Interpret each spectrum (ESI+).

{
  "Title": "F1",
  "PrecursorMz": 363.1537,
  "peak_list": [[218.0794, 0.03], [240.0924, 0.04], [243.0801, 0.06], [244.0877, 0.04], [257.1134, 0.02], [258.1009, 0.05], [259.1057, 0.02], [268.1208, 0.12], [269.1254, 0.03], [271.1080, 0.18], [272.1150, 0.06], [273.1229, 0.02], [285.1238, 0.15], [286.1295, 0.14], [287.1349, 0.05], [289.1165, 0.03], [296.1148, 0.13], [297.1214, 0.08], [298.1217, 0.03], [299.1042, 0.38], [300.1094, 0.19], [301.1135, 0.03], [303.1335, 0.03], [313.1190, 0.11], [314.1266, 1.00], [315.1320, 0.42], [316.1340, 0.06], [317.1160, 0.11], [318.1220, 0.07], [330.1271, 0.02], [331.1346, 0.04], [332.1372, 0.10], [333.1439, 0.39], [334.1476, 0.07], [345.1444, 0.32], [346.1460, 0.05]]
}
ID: Likely metal adduct ion. Retention 1.9 min.

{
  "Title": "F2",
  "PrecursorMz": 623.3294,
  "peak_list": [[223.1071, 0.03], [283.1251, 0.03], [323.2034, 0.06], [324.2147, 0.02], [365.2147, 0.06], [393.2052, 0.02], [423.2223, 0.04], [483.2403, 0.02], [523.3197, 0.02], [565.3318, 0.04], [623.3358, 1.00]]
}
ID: [M+Na]+ of C27H48N6O9; best candidate, uncertain: deferrioxamine E, O=C1CCC(O)=NCCCCCN(O)C(=O)CCC(O)=NCCCCCN(O)C(=O)CCC(O)=NCCCCCN1O. Retention 2.0 min.
Structure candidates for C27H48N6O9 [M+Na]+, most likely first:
- deferrioxamine E, O=C1CCC(O)=NCCCCCN(O)C(=O)CCC(O)=NCCCCCN(O)C(=O)CCC(O)=NCCCCCN1O 0.62
- none of these 0.38

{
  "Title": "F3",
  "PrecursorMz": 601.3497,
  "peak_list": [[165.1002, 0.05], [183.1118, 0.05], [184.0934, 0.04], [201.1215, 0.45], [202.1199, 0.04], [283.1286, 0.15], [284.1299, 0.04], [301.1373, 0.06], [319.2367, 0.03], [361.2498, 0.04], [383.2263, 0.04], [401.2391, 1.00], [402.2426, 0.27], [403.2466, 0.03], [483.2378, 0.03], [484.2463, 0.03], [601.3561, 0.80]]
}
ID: [M+H]+ of C27H48N6O9, probably deferrioxamine E, O=C1CCC(O)=NCCCCCN(O)C(=O)CCC(O)=NCCCCCN(O)C(=O)CCC(O)=NCCCCCN1O. Likely class: Macrolactams. Retention 2.1 min.
Structure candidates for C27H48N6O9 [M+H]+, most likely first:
- deferrioxamine E, O=C1CCC(O)=NCCCCCN(O)C(=O)CCC(O)=NCCCCCN(O)C(=O)CCC(O)=NCCCCCN1O 0.74
- none of these 0.26
Annotated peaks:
- 183.1118 C9H15N2O2+
- 601.3561 precursor

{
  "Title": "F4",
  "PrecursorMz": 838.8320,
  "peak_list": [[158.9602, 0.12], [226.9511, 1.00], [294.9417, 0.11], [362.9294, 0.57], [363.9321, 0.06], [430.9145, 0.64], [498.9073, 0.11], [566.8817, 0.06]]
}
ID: Likely salt cluster ion: C12H8O20F6Na11+. Retention 7.7 min.

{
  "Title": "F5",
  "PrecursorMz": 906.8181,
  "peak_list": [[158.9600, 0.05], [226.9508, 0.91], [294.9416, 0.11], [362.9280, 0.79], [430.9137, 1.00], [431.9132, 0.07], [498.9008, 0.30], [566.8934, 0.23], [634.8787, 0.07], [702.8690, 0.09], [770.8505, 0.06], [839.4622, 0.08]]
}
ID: Likely salt cluster ion: C13H13O26Na14+. Retention 8.6 min.

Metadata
Source given for the study: Actinobacterial Strains
Instrument: Bruker micrOTOF-QIII
Preparation in this study: Bacterial strain extracts analysed by LC-MS on a Bruker micrOTOF-QIII.
Strain: cnb158
Method: Bruker micrOTOF-QIII
Title: Extracts and Metadata of 1000 Marine Actinobacterial Strains
Tags: proteomics
